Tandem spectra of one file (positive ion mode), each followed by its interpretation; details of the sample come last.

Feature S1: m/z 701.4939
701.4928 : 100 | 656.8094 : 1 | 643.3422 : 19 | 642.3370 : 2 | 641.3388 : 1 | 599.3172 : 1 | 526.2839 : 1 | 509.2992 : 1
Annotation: Ion formula C36H66N6NaO6+; adduct and structure open. This ion alone may not settle the call. It comes off at 5.5 min.

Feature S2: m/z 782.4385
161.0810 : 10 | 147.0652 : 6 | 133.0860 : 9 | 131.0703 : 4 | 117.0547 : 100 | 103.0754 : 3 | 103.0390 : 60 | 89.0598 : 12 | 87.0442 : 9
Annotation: Assigned ions: 161.0810 C7H13O4+, 117.0547 C5H9O3+, 103.0390 C4H7O3+, 89.0598 C4H9O2+. Tentatively COC(=O)COCCOCCOCCOCCOCCOCCOCCOCCOCCOCCOCCOCCOCCOCCOCC(=O)O (C33H64O19, [M+NH4]+). Class: Carboxylic acids and derivatives. It comes off at 5.7 min.
Candidates for C33H64O19 [M+NH4]+, with the chance of each: COC(=O)COCCOCCOCCOCCOCCOCCOCCOCCOCCOCCOCCOCCOCCOCCOCC(=O)O: 0.66 | other: 0.34

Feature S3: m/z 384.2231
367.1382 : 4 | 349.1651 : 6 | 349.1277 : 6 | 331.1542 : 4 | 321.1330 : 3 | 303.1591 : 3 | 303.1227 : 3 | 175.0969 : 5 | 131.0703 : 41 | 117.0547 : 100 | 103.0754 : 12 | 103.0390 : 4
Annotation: Assigned ions: 175.0969 C8H15O4+, 131.0703 C6H11O3+, 117.0547 C5H9O3+, 103.0754 C5H11O2+. C16H34NO9+; most likely C16H30O9 as [M+NH4]+. No structure assigned. It comes off at 5.4 min.
Candidates for C16H30O9 [M+NH4]+, with the chance of each: CCOC(=O)COCCOCCOCCOCCOCC(=O)OCC: 0.09 | COC(=O)CCOCCOCCOCCOCCOCCC(=O)OC: 0.04 | other: 0.87

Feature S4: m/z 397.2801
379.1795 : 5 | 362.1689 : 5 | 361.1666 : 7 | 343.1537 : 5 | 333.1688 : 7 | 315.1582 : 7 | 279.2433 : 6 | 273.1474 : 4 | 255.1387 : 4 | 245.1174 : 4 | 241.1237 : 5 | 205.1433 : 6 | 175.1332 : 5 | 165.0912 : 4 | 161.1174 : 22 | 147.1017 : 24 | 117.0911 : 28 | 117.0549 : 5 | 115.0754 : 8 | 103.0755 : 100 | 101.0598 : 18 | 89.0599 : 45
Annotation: Fragments: 147.1017 C7H15O3+, 117.0911 C6H13O2+, 103.0755 C5H11O2+, 89.0599 C4H9O2+. C19H41O8+; most likely C19H40O8 as [M+H]+. No structure assigned. Class: Organooxygen compounds. It comes off at 5.8 min.

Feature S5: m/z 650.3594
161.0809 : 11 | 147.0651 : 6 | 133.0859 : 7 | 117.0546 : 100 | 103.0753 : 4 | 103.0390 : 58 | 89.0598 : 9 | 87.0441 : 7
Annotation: Assigned ions: 161.0809 C7H13O4+, 117.0546 C5H9O3+, 103.0390 C4H7O3+, 89.0598 C4H9O2+. Likely COC(=O)COCCOCCOCCOCCOCCOCCOCCOCCOCCOCCOCCOCC(=O)O (C27H52O16, [M+NH4]+). Class: Carboxylic acids and derivatives. It comes off at 5.4 min.
Candidates for C27H52O16 [M+NH4]+, with the chance of each: COC(=O)COCCOCCOCCOCCOCCOCCOCCOCCOCCOCCOCCOCC(=O)O: 0.71 | other: 0.29

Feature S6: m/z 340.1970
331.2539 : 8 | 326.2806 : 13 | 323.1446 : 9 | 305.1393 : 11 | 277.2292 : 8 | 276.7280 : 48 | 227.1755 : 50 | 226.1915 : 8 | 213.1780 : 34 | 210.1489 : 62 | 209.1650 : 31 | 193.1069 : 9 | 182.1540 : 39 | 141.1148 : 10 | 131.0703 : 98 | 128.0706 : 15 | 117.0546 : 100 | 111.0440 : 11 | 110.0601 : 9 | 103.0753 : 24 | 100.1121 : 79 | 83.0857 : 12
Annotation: Low-mass fragments fit 131.0703 C6H11O3+, 128.0706 C6H10NO2+, 117.0546 C5H9O3+, 103.0753 C5H11O2+, 100.1121 C6H14N+. Ranked ion formulas (unconfirmed): C14H30NO8+ (score 0.17, explains 64%). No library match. It comes off at 5.5 min.

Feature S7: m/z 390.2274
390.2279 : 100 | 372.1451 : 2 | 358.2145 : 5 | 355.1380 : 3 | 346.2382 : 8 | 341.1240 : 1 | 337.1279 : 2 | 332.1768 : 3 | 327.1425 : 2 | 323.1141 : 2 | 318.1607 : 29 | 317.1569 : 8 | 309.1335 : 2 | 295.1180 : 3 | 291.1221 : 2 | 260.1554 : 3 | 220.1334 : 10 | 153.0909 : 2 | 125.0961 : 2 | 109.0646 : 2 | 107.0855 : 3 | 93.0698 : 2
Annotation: Mass differences fit CO2 to 346.2382. Fragments: 346.2382 C21H32NO3+, 220.1334 C13H18NO2+, 153.0909 C9H13O2+, 107.0855 C8H11+. Ion formula probably C22H32NO5+. It comes off at 5.4 min.

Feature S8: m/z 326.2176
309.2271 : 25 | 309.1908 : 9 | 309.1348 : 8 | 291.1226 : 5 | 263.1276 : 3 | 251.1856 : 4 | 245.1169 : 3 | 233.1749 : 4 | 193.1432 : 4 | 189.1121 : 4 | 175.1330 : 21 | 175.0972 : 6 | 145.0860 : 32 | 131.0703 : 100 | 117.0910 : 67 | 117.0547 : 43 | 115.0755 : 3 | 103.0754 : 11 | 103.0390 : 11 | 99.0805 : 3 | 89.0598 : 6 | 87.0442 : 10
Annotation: Fragment formulas: 131.0703 C6H11O3+, 117.0910 C6H13O2+. C14H32NO7+; most likely C14H28O7 as [M+NH4]+. No structure assigned. It comes off at 5.4 min.

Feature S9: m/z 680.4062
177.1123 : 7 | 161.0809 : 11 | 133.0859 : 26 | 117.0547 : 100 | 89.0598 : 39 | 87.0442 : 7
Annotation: Assigned ions: 133.0859 C6H13O3+, 117.0547 C5H9O3+, 89.0598 C4H9O2+. Tentatively COC(=O)COCCOCCOCCOCCOCCOCCOCCOCCOCCOCCOCCOCCOCCO (C29H58O16, [M+NH4]+). Class: Carboxylic acids and derivatives. It comes off at 5.4 min.
Candidates for C29H58O16 [M+NH4]+, with the chance of each: COC(=O)COCCOCCOCCOCCOCCOCCOCCOCCOCCOCCOCCOCCOCCO: 0.69 | O=C(O)CCOCCOCCOCCOCCOCCOCCOCCOCCOCCOCCOCCOCCOCCO: 0.03 | other: 0.28

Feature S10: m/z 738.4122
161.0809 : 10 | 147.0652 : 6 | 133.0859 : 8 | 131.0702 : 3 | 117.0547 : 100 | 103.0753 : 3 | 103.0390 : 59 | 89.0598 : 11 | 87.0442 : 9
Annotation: Assigned ions: 161.0809 C7H13O4+, 133.0859 C6H13O3+, 117.0547 C5H9O3+, 103.0390 C4H7O3+, 89.0598 C4H9O2+, 87.0442 C4H7O2+. Tentatively COC(=O)COCCOCCOCCOCCOCCOCCOCCOCCOCCOCCOCCOCCOCCOCC(=O)O (C31H60O18, [M+NH4]+). Class: Carboxylic acids and derivatives. It comes off at 5.6 min.
Candidates for C31H60O18 [M+NH4]+, with the chance of each: COC(=O)COCCOCCOCCOCCOCCOCCOCCOCCOCCOCCOCCOCCOCCOCC(=O)O: 0.54 | other: 0.46

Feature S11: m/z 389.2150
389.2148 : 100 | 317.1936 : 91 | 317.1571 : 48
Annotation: C17H34NaO8+; most likely C17H34O8 as [M+Na]+. No structure assigned. This scan alone may not settle the call. It comes off at 5.7 min.
Candidates for C17H34O8 [M+Na]+, with the chance of each: CCCCOCCOCCOCCOCCOCCOCCC(=O)O: 0.19 | CC(O)COC(C)COC(C)COC(C)COC(C)COCC(=O)O (in silico): 0.05 | other: 0.76

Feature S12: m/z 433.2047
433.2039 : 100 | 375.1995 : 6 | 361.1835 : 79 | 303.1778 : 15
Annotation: Ranked ion formulas (unconfirmed): C18H34NaO10+ (score 0.56, explains 83%); C24H33O5S+ (score 0.30, explains 83%). The first would be C18H34O10 as [M+Na]+. Under C18H34NaO10+: assigned ions: 375.1995 C16H32NaO8+, 361.1835 C15H30NaO8+, 303.1778 C13H28NaO6+. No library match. It comes off at 5.6 min.

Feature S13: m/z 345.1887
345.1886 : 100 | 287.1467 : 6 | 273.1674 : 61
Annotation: Fragments: 287.1467 C12H24NaO6+, 273.1674 C12H26NaO5+. Ion formula probably C15H30NaO7+. It comes off at 5.6 min.

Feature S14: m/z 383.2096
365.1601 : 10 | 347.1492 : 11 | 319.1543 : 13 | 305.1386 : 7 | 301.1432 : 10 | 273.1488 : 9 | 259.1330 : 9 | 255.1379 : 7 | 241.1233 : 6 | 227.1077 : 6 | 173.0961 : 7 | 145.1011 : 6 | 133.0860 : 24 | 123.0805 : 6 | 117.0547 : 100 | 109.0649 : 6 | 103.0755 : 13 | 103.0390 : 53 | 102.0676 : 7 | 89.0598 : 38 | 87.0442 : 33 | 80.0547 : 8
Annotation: Low-mass fragments fit 133.0860 C6H13O3+, 117.0547 C5H9O3+, 103.0390 C4H7O3+, 89.0598 C4H9O2+, 87.0442 C4H7O2+. Possible markers: 133.0860 (polyethylene glycol unit), 89.0598 (polyethylene glycol unit). No confident formula. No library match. It comes off at 5.7 min.

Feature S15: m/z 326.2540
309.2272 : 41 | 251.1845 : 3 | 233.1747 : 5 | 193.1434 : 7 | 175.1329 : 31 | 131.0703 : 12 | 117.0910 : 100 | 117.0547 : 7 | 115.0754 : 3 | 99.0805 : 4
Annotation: Mass differences fit NH3 to 309.2272. Assigned ions: 309.2272 C15H33O6+, 175.1329 C9H19O3+, 117.0910 C6H13O2+. Tentatively PPG (5), CC(O)COC(C)COC(C)COC(C)COC(C)CO or a related isomer (C15H32O6, [M+NH4]+). Class: Organooxygen compounds. It comes off at 5.4 min.
Candidates for C15H32O6 [M+NH4]+, with the chance of each: PPG (5), CC(O)COC(C)COC(C)COC(C)COC(C)CO: 0.33 | OCCCOCCCOCCCOCCCOCCCO: 0.22 | CC(O)COCC(C)OCC(C)OCC(C)OCC(C)O (in silico): 0.06 | CC(O)COC(C)COCC(C)OCC(C)OCC(C)O: 0.04 | CC(O)COCC(C)OC(C)COCC(C)OC(C)CO: 0.03 | other: 0.32

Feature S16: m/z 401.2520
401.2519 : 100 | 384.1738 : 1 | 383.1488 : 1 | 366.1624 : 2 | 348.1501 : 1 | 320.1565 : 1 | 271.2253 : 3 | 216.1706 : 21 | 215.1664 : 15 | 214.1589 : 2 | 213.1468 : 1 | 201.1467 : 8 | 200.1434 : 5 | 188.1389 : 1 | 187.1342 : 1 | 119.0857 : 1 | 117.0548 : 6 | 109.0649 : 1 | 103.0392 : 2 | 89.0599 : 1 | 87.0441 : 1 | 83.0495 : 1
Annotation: Ion formula probably C24H34NO4+. The selected precursor is its M+1 isotope peak. It comes off at 5.8 min.

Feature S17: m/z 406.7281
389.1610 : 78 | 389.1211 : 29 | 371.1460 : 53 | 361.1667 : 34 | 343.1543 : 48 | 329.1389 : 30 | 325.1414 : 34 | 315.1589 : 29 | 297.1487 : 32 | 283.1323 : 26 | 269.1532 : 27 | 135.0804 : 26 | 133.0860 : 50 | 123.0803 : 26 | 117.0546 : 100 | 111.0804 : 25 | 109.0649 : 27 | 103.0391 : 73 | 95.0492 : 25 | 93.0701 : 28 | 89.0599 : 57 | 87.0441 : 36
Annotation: Low-mass fragments fit 133.0860 C6H13O3+, 117.0546 C5H9O3+, 103.0391 C4H7O3+, 89.0599 C4H9O2+, 87.0441 C4H7O2+. Possible markers: 133.0860 (polyethylene glycol unit), 89.0599 (polyethylene glycol unit). No confident formula. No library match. It comes off at 5.3 min.

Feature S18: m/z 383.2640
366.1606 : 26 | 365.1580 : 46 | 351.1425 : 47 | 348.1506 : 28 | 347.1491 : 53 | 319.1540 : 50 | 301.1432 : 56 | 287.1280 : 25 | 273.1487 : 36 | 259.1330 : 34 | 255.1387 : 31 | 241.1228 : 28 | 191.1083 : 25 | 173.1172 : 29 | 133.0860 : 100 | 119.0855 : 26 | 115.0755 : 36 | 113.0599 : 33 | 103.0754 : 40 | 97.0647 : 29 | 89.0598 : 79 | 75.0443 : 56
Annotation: Ion formula probably C18H39O8+. This scan alone may not settle the call. It comes off at 5.4 min.

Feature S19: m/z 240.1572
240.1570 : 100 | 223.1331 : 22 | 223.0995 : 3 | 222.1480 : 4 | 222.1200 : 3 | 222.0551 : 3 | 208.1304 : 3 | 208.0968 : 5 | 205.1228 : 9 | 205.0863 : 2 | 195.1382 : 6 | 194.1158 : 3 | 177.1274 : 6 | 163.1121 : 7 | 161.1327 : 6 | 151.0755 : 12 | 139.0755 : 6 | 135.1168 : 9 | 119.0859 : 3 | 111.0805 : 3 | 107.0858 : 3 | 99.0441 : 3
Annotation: Mass differences fit CH4O to 208.1304, C2H6O to 194.1158. No confident formula. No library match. It comes off at 5.8 min.

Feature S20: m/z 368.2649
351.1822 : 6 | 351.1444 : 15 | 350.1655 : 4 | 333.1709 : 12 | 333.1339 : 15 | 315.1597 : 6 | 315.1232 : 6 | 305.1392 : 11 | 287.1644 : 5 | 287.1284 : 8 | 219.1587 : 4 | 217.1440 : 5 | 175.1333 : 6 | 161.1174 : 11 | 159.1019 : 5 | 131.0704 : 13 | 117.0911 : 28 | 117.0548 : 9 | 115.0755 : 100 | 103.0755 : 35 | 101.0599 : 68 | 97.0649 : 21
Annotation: Main product ions: 115.0755 C6H11O2+, 101.0599 C5H9O2+. C17H38NO7+; most likely C17H34O7 as [M+NH4]+. No structure assigned. It comes off at 5.7 min.

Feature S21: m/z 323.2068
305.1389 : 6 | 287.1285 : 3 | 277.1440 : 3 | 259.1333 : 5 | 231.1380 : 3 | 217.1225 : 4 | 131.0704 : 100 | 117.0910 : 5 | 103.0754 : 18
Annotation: Peaks explained: 131.0704 C6H11O3+, 103.0754 C5H11O2+. C15H31O7+; most likely C15H30O7 as [M+H]+. No structure assigned. It comes off at 5.6 min.

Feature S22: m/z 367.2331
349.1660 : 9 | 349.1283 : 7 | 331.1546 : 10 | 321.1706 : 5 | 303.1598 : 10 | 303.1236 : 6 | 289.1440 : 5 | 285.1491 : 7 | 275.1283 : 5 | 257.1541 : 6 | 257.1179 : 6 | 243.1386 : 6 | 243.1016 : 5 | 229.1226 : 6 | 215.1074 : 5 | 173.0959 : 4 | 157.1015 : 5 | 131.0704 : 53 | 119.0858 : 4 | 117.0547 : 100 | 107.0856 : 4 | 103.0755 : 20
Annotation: Assigned ions: 131.0704 C6H11O3+, 117.0547 C5H9O3+. C17H35O8+; most likely C17H34O8 as [M+H]+. No structure assigned. It comes off at 5.8 min.

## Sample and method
Source given for the study: environmental samples
MS platform: Q Exactive
Extract: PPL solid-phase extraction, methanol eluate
Setting: dark incubation experiment
Material: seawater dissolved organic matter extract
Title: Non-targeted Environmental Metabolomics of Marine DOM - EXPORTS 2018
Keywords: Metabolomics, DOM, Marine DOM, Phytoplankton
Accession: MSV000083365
